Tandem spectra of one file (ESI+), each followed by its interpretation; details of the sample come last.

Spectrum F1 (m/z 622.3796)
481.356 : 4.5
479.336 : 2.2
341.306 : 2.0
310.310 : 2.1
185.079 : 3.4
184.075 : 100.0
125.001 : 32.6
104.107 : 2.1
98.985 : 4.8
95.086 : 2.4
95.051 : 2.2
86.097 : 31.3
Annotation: Ion C30H57NO10P+, likely [M+H]+ of C30H56NO10P; structure open. Estimated probability 0.71. Retention time: 3.3 min.

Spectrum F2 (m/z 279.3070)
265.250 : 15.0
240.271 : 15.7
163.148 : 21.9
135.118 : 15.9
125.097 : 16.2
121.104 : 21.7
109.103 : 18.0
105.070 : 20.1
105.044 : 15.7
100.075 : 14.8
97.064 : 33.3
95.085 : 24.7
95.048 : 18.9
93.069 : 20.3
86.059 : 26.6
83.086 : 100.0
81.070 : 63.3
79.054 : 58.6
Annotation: Low-mass fragments fit 109.103 C8H13+, 83.086 C6H11+. Retention time: 3.8 min.

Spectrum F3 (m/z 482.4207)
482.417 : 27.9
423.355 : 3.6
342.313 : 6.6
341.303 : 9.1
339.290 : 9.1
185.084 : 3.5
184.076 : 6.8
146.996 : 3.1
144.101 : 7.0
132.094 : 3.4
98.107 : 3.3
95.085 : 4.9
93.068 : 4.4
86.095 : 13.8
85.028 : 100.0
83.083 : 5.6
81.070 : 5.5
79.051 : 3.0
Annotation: Composition C29H56NO4+; not identified further. This scan alone may not settle the call. Estimated probability 0.94. Retention time: 3.7 min.

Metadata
Organism: Mus musculus
MS platform: maXis
Study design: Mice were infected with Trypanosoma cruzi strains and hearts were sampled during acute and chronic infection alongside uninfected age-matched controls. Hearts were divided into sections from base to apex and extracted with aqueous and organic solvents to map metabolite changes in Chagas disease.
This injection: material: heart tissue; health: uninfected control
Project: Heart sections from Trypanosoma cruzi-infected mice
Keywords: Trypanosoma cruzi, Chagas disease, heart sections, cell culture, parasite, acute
